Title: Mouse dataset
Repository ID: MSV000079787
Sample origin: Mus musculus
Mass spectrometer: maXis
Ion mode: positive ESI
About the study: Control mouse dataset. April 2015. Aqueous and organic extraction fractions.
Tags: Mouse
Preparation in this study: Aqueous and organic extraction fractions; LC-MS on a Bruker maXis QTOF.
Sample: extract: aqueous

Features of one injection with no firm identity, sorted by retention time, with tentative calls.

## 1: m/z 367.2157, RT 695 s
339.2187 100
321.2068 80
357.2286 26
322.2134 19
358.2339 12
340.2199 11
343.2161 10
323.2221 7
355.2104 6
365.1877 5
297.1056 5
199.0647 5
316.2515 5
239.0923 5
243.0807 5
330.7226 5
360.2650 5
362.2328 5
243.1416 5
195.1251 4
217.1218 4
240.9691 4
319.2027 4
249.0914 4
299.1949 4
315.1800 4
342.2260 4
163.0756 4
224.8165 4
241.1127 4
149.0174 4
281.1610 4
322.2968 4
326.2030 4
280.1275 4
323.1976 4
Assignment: Tentative formulas, best first: C20H32ClN2O2+, score 0.09. Mass differences fit CO to 339.2187.

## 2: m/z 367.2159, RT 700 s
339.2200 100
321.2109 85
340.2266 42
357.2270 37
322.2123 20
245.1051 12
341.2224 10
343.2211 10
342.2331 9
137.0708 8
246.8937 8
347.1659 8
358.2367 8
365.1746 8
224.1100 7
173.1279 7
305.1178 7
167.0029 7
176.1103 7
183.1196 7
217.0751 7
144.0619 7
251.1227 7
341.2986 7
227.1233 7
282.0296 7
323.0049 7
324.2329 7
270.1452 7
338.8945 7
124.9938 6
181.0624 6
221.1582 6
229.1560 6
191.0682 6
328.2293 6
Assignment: Mass differences fit CO to 339.2200, CH2O2 to 321.2109.

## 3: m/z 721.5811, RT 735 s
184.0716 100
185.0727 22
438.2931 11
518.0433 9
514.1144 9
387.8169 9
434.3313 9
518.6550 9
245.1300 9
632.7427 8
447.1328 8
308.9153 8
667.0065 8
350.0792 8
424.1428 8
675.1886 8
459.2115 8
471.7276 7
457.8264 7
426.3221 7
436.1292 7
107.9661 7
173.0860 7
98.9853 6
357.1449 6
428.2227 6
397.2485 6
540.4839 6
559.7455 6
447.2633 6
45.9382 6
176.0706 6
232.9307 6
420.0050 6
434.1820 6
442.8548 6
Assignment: Likely the lipid PC O-31:1 (C39H78NO7P, [M+NH4]+). This scan alone may not settle the call. (p = 0.71).
Peak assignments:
  176.0706 C10H10NO2+
  184.0716 C5H15NO4P+
  438.2931 C21H45NO6P+

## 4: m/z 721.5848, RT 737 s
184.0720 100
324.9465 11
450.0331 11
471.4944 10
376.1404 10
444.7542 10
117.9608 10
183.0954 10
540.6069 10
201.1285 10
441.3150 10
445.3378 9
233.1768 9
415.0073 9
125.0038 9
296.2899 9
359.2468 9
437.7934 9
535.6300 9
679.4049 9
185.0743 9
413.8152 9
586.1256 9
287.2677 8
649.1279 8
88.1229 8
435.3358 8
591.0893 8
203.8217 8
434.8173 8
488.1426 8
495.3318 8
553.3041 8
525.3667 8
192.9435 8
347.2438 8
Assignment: A weak lead: PC O-31:1, C39H78NO7P, [M+NH4]+. (p = 0.59).
Peak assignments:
  184.0720 C5H15NO4P+
  287.2677 C16H35N2O2+
  525.3667 C25H54N2O7P+ loss of C14H28

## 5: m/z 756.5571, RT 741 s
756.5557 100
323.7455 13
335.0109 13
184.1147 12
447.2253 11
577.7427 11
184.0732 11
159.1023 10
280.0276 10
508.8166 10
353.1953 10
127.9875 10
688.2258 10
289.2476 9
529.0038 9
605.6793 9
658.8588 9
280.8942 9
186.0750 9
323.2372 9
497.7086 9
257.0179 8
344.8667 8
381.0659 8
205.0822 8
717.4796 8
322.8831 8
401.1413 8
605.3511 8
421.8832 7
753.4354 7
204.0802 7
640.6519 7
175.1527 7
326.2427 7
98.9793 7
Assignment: Composition C42H79NO8P+; not identified further. This scan alone may not settle the call.

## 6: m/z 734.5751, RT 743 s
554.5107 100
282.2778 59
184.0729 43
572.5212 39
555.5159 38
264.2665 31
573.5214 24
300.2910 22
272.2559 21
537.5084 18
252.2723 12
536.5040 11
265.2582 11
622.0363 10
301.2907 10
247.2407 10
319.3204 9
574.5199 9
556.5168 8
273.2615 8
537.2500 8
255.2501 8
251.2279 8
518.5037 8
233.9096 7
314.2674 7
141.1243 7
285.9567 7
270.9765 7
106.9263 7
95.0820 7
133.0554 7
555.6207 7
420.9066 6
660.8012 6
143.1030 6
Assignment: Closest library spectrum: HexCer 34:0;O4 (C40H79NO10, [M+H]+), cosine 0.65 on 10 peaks; too weak to name it. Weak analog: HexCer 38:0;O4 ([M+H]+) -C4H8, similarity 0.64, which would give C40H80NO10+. Mass differences fit C6H10O5 to 572.5212, C6H12O6 to 554.5107.

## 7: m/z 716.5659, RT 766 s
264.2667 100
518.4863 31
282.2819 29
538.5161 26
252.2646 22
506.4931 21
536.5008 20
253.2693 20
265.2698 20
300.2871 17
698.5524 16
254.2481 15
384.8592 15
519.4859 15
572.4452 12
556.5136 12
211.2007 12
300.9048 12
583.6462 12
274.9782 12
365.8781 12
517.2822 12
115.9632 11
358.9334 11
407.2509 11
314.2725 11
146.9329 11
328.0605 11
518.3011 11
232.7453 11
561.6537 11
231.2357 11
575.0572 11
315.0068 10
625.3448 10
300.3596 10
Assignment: C40H78NO9+; most likely C40H77NO9 as [M+H]+. No structure assigned.

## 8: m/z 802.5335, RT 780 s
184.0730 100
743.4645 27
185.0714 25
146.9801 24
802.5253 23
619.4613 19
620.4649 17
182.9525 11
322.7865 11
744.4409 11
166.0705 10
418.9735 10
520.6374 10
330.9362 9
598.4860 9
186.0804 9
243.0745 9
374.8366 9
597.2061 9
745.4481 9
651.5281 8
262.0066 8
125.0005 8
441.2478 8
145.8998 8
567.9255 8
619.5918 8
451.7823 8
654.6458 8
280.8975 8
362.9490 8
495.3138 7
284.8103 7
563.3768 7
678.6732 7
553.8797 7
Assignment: C46H77NO8P+; most likely C46H78NO9P as [M+H-H2O]+. No structure assigned. (p = 0.72).
Peak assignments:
  166.0705 C5H12NO5+
  184.0730 C5H15NO4P+
  743.4645 C43H68O8P+ loss of C3H9N
  802.5253 C46H77NO8P+ precursor

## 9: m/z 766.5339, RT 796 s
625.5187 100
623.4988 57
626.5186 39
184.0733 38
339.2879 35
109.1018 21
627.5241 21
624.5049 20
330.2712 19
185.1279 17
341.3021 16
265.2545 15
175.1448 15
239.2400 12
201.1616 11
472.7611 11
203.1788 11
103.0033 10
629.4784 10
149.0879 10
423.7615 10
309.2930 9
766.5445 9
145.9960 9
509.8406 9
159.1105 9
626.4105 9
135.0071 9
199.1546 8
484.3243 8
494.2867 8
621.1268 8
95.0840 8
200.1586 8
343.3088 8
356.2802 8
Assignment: Tentative composition C43H77NO8P+. Class: Glycerophospholipids. (p = 0.86).
Peak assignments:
  95.0840 C7H11+
  109.1018 C8H13+
  201.1616 C15H21+
  203.1788 C15H23+
  339.2879 C21H39O3+
  341.3021 C21H41O3+
  356.2802 C20H38NO4+
  494.2867 C23H45NO8P+
  625.5187 C41H69O4+ loss of C2H8NO4P
  626.4105 C34H61NO7P+ loss of C9H16O

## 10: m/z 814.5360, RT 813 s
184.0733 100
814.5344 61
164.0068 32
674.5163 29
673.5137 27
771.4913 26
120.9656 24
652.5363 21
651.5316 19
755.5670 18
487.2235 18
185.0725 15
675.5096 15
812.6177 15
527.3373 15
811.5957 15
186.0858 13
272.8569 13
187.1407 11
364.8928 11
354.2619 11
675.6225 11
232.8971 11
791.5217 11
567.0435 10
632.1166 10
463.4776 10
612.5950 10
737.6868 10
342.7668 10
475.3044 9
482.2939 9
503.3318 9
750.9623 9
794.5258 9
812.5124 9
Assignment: Tentative composition C47H77NO8P+. This scan alone may not settle the call.

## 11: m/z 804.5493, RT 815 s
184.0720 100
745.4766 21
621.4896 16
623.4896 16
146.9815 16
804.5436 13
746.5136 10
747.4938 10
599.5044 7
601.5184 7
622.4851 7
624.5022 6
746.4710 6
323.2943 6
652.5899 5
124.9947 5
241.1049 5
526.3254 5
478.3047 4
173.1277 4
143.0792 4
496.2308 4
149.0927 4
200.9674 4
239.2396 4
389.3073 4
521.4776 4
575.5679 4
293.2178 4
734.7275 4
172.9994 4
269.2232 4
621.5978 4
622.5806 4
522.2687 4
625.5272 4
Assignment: C46H79NO8P+; most likely C46H78NO8P as [M+H]+. No structure assigned. Class: Glycerophospholipids. (p = 0.84).
Peak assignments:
  184.0720 C5H15NO4P+
  241.1049 C12H17O5+
  323.2943 C21H39O2+
  478.3047 C27H45NO4P+
  526.3254 C28H49NO6P+
  745.4766 C43H70O8P+ loss of C3H9N
  746.4710 C42H69NO8P+ loss of C4H10
  746.5136 C43H73NO7P+ loss of C3H6O
  747.4938 C43H72O8P+ loss of C3H7N
  804.5436 C46H79NO8P+ precursor

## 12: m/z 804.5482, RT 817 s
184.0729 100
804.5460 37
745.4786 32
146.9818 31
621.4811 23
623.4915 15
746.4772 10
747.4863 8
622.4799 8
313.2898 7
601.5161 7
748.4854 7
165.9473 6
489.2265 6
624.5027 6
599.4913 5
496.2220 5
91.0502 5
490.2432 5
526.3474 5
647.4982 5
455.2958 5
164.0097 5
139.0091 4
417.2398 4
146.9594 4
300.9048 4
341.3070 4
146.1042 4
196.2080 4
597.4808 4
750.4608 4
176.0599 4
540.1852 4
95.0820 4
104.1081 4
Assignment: C46H79NO8P+; most likely C46H78NO8P as [M+H]+. No structure assigned. Class: Glycerophospholipids. (p = 0.76).
Peak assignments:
  164.0097 C4H7NO4P+
  184.0729 C5H15NO4P+
  313.2898 C23H37+
  601.5161 C39H69O4+
  745.4786 C43H70O8P+ loss of C3H9N
  746.4772 C42H69NO8P+ loss of C4H10
  747.4863 C43H72O8P+ loss of C3H7N
  748.4854 C42H71NO8P+ loss of C4H8
  804.5460 C46H79NO8P+ precursor

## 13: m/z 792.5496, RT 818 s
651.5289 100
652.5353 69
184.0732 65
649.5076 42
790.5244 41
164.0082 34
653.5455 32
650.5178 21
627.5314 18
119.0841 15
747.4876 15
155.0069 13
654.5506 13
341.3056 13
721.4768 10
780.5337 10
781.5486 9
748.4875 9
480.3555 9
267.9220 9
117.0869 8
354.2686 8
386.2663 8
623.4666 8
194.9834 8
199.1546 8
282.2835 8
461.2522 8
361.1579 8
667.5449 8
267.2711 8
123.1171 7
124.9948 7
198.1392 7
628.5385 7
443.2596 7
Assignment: Tentative composition C45H79NO8P+. Class: Glycerophospholipids. (p = 0.84).
Peak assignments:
  119.0841 C9H11+
  123.1171 C9H15+
  184.0732 C5H15NO4P+
  361.1579 C27H21O+
  480.3555 C28H51NO3P+
  627.5314 C41H71O4+ loss of C4H8NO4P
  653.5455 C43H73O4+ loss of C2H6NO4P
  721.4768 C41H70O8P+ loss of C4H9N
  747.4876 C43H72O8P+ loss of C2H7N
  748.4875 C42H71NO8P+ loss of C3H8

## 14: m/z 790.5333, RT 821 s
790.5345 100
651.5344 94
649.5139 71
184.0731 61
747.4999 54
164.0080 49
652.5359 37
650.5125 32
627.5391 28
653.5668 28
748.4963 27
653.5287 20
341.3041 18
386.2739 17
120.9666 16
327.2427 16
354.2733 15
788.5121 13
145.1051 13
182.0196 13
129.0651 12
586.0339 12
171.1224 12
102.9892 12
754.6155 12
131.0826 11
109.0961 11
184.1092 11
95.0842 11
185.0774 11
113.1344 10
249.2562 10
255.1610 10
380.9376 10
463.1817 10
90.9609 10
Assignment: Tentative composition C43H78NNaO8P+. Class: Glycerophospholipids. (p = 0.60).
Peak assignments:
  95.0842 C7H11+
  164.0080 C2H8NNaO4P+
  249.2562 C18H33+
  255.1610 C17H21NO+•
  341.3041 C21H41O3+
  463.1817 C22H33NaO7P+
  748.4963 C41H74NaO8P+•
  790.5345 C43H78NNaO8P+ precursor

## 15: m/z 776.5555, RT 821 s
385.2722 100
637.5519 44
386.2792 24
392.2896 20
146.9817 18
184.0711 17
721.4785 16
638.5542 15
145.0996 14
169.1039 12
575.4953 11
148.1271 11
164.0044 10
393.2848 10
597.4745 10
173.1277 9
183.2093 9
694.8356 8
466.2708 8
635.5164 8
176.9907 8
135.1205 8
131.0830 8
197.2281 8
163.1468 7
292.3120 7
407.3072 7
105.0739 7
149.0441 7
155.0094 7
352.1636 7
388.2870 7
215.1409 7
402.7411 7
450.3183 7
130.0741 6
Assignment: Tentative composition C45H79NO7P+. Class: Glycerophospholipids. (p = 0.78).
Peak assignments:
  145.0996 C11H13+
  155.0094 C3H8O5P+
  163.1468 C12H19+
  183.2093 C13H27+
  184.0711 C5H15NO4P+
  215.1409 C15H19O+
  352.1636 C18H27NO4P+
  466.2708 C25H41NO5P+
  637.5519 C43H73O3+ loss of C2H6NO4P

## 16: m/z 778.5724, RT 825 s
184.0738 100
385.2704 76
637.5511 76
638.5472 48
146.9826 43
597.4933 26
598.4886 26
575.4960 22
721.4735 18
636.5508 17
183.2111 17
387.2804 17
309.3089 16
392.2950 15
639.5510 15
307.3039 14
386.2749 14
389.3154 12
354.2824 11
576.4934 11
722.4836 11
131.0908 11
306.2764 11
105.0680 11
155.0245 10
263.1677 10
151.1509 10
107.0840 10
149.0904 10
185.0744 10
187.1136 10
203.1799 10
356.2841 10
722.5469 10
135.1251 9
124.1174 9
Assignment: Tentative composition C45H81NO7P+. Class: Glycerophospholipids. (p = 0.76).
Peak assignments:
  107.0840 C8H11+
  146.9826 C4H4O4P+
  183.2111 C13H27+
  184.0738 C12H10NO+
  306.2764 C20H36NO+
  392.2950 C27H38NO+
  576.4934 C36H66NO4+
  598.4886 C35H69NO4P+ loss of C10H12O3
  637.5511 C43H73O3+ loss of C2H8NO4P
  722.5469 C42H77NO6P+ loss of C3H4O
